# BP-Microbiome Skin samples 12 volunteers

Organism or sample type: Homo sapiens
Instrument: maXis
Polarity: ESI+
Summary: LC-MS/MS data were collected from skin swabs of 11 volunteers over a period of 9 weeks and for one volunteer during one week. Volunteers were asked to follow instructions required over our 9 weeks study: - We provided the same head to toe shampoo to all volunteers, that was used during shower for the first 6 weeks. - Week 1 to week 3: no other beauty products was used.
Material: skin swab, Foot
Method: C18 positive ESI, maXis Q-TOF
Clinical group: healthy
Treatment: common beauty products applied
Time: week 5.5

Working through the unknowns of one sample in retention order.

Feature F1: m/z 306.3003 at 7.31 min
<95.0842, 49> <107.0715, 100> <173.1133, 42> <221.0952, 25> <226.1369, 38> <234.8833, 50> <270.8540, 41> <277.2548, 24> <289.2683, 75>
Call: Ion formula C17H40NO3+; adduct and structure open. This scan alone may not settle the call. Some main peaks are unassigned, so the spectrum may be mixed.

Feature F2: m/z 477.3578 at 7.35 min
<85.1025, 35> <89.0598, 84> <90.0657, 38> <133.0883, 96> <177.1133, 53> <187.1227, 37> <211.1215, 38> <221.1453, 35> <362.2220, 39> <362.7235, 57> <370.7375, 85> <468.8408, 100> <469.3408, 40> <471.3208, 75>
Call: Best ion formula, uncertain: C29H49O5+. This scan alone may not settle the call. Some main peaks are unassigned, so the spectrum may be mixed.

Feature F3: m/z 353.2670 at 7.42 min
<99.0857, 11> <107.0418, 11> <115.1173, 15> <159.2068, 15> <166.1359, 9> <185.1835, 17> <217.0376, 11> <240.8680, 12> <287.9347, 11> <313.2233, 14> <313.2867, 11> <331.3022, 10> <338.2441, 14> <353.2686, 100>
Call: Ion formula C19H38NaO4+; adduct and structure open. Another ion of the same compound would help confirm this. Some main peaks are unassigned, so the spectrum may be mixed.

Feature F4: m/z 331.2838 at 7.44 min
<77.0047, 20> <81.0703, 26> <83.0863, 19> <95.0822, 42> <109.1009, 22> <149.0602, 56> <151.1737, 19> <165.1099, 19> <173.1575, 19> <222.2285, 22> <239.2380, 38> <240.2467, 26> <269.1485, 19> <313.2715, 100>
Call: Ion C19H39O4+, likely [M+H]+ of C19H38O4; structure open.

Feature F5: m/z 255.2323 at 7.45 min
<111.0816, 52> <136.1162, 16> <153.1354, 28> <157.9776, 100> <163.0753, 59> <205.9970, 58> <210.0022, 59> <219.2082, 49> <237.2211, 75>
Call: Best ion formula, uncertain: C16H31O2+.

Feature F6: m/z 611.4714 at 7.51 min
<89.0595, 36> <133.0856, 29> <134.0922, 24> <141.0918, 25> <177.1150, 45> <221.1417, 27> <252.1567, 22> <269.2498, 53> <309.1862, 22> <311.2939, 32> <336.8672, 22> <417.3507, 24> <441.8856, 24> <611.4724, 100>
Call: Best ion formula, uncertain: C32H67O10+. This scan alone may not settle the call.

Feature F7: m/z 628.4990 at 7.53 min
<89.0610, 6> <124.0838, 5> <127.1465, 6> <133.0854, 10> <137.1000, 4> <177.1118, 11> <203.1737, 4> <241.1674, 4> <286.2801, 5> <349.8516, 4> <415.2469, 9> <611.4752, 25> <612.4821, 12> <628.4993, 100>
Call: [M+NH4]+ of C32H66O10; a weak lead is CCCCCCCCCCCCCCOCCOCCOCCOCCOCCOCCOCCOCCOCCO or something close to it.

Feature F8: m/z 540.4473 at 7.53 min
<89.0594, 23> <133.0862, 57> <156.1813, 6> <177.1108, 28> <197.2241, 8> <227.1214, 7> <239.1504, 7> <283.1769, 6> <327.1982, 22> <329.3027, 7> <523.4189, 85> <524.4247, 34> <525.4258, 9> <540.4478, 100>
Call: Ion C28H62NO8+, likely [M+NH4]+ of C28H58O8; structure open. Likely class: Organooxygen compounds.
Candidates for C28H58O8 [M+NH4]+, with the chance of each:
CCCCCCCCCCCCCCOCCOCCOCCOCCOCCOCCOCCO, p=0.46
something else, p=0.54
Fragment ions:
239.1504 C10H23O6+
327.1982 C14H31O8+
523.4189 C28H59O8+ (loss of NH3)
540.4478 C28H62NO8+ (precursor)

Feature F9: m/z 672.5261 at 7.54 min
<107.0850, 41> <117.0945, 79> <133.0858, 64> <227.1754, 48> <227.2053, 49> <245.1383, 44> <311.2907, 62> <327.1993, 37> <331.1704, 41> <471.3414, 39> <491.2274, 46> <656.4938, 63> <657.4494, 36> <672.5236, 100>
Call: Best ion formula, uncertain: C34H74NO11+. This scan alone may not settle the call. Some main peaks are unassigned, so the spectrum may be mixed.

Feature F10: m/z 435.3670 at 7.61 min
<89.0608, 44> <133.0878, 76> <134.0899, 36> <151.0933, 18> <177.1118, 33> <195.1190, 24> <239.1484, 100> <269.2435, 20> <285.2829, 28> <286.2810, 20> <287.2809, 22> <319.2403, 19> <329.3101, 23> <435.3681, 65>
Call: Ion C24H51O6+, likely [M+H]+ of C24H50O6; structure open. Some main peaks are unassigned, so the spectrum may be mixed.

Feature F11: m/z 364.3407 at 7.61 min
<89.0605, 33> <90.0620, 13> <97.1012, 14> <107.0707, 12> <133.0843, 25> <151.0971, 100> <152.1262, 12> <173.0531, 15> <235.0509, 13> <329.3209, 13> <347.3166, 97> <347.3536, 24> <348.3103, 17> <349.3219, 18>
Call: Best ion formula, uncertain: C20H46NO4+.
Candidates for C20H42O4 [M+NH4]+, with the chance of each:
2-[2-(2-tetradecoxyethoxy)ethoxy]ethanol, CCCCCCCCCCCCCCOCCOCCOCCO, p=0.44
something else, p=0.56
Fragment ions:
97.1012 C7H13+
107.0707 C4H11O3+
151.0971 C6H15O4+
347.3166 C20H43O4+ (loss of NH3)
348.3103 C19H42NO4+ (loss of CH4)

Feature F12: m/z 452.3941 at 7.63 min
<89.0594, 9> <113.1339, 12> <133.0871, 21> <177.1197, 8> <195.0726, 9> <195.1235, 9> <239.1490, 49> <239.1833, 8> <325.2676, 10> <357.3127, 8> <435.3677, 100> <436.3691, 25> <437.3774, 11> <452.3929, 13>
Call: Ion C24H54NO6+, likely [M+NH4]+ of C24H50O6; structure open. This scan alone may not settle the call.
Candidates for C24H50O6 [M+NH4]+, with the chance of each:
CCCCCCCCCCCCCCOCCOCCOCCOCCOCCO, p=0.47
something else, p=0.53
Fragment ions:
195.1235 C8H19O5+
239.1490 C10H23O6+
435.3677 C24H51O6+ (loss of NH3)
452.3929 C24H54NO6+ (precursor)

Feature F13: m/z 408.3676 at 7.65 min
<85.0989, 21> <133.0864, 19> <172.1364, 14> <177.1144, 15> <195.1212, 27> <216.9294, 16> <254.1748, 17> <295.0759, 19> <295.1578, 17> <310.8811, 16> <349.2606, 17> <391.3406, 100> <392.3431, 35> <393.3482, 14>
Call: Best ion formula, uncertain: C22H50NO5+. This scan alone may not settle the call. Some main peaks are unassigned, so the spectrum may be mixed.

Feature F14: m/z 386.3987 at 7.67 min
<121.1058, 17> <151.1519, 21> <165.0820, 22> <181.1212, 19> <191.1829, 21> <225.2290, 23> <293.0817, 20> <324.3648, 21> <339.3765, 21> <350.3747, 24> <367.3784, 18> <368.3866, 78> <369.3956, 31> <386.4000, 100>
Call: Best ion formula, uncertain: C24H52NO2+.

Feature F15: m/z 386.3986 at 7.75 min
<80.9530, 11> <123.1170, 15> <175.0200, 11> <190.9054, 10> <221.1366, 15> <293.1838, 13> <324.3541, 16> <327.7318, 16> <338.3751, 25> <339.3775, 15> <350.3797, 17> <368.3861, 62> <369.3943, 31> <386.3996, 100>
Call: Best ion formula, uncertain: C24H52NO2+.
Fragment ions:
123.1170 C9H15+
338.3751 C23H48N+ (loss of CH4O2)
350.3797 C24H48N+ (loss of 2 H2O)
368.3861 C24H50NO+ (loss of H2O)
386.3996 C24H52NO2+ (precursor)

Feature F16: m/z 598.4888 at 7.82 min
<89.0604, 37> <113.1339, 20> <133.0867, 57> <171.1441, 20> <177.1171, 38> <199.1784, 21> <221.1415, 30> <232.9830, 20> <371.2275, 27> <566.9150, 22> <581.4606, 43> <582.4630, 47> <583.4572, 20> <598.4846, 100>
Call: Best ion formula, uncertain: C31H68NO9+.

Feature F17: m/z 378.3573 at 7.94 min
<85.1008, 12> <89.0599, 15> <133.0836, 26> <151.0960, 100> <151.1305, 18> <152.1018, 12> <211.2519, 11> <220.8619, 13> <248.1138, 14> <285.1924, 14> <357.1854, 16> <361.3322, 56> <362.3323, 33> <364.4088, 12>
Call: Ion C21H48NO4+, likely [M+NH4]+ of C21H44O4; structure open.
Candidates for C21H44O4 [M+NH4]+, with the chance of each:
2-[2-(2-pentadecoxyethoxy)ethoxy]ethanol, CCCCCCCCCCCCCCCOCCOCCOCCO, p=0.44
something else, p=0.56
Fragment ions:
85.1008 C6H13+
151.0960 C6H15O4+
361.3322 C21H45O4+ (loss of NH3)

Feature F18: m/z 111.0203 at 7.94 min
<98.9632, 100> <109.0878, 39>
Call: Best ion formula, uncertain: C2H8O3P+. This scan alone may not settle the call.

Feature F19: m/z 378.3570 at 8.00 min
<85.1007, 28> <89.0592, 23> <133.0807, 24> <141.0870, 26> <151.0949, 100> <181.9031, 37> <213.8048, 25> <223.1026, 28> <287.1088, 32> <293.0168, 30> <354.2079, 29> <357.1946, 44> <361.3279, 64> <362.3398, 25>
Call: Best ion formula, uncertain: C21H48NO4+. This scan alone may not settle the call. Some main peaks are unassigned, so the spectrum may be mixed.

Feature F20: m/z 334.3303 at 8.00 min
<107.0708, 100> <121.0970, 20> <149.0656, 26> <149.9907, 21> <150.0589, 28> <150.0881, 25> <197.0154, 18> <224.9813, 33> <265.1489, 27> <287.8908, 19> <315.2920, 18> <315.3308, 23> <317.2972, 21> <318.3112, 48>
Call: Best ion formula, uncertain: C19H44NO3+. This scan alone may not settle the call. Some main peaks are unassigned, so the spectrum may be mixed.

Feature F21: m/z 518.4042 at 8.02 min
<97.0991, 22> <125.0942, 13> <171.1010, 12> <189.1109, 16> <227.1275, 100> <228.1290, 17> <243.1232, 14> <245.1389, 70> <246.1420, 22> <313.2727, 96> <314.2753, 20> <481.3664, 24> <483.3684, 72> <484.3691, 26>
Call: Best ion formula, uncertain: C28H56NO7+.
Fragment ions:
171.1010 C9H15O3+
189.1109 C9H17O4+
227.1275 C12H19O4+
243.1232 C12H19O5+
245.1389 C12H21O5+
313.2727 C19H37O3+
483.3684 C28H51O6+ (loss of H2O + NH3)

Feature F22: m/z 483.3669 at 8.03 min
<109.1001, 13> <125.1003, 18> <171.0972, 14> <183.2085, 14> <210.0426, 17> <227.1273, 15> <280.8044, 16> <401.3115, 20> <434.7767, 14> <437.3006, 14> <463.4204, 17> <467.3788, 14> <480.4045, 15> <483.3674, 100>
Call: Ion formula C28H51O6+; adduct and structure open. May be an in-source fragment. Some main peaks are unassigned, so the spectrum may be mixed.

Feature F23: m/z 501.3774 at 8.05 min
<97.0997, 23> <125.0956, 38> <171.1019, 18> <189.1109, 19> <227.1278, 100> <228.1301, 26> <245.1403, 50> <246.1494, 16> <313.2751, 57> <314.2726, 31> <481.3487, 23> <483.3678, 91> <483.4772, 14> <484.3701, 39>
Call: Best ion formula, uncertain: C28H53O7+.
Fragment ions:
97.0997 C7H13+
125.0956 C8H13O+
171.1019 C9H15O3+
189.1109 C9H17O4+
227.1278 C12H19O4+
245.1403 C12H21O5+
313.2751 C19H37O3+
483.3678 C28H51O6+ (loss of H2O)

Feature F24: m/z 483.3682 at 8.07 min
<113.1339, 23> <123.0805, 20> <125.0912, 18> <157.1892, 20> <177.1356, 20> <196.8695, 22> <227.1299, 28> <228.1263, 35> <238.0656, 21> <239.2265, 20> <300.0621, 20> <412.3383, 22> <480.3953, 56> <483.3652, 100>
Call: Best ion formula, uncertain: C28H51O6+. May be an in-source fragment. Some main peaks are unassigned, so the spectrum may be mixed.

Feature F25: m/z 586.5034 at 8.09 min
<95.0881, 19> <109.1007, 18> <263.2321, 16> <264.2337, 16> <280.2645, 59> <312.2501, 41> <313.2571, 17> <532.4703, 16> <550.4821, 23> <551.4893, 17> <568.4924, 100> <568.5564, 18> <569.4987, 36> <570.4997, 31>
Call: Best ion formula, uncertain: C34H68NO6+.
Fragment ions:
109.1007 C8H13+
264.2337 C17H30NO+
280.2645 C18H34NO+
312.2501 C18H34NO3+
532.4703 C34H62NO3+ (loss of 3 H2O)
550.4821 C34H64NO4+ (loss of 2 H2O)
568.4924 C34H66NO5+ (loss of H2O)

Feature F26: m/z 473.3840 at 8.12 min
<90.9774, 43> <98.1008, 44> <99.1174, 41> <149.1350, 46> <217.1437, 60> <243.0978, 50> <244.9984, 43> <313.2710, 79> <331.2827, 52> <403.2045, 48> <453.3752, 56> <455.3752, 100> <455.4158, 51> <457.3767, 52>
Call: Mass differences fit H2O to 455.3752. Ranked ion formulas (unconfirmed): C27H53O6+ (29% of fragment height); C28H49N4O2+ (34% of fragment height). If right, neutral C27H52O6, [M+H]+. Assuming C27H53O6+: peaks explained: 455.3752 C27H51O5+, 331.2827 C19H39O4+, 313.2710 C19H37O3+, 217.1437 C11H21O4+, 99.1174 C7H15+. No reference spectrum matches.

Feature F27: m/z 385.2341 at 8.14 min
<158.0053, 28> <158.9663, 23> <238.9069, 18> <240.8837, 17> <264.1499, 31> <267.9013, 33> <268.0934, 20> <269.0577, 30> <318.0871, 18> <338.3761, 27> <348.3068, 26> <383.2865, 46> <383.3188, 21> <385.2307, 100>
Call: Best ion formula, uncertain: C22H34NaO4+. Another ion of the same compound would help confirm this. Some main peaks are unassigned, so the spectrum may be mixed.

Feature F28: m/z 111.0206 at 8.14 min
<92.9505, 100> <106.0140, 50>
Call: Best ion formula, uncertain: C2H8O3P+. This scan alone may not settle the call.

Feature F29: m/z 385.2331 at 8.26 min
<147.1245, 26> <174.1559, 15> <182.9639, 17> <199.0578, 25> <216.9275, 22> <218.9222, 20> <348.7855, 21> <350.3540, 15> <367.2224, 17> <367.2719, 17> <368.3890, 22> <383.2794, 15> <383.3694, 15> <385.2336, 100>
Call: Best ion formula, uncertain: C22H34NaO4+. Another ion of the same compound would help confirm this. Some main peaks are unassigned, so the spectrum may be mixed.
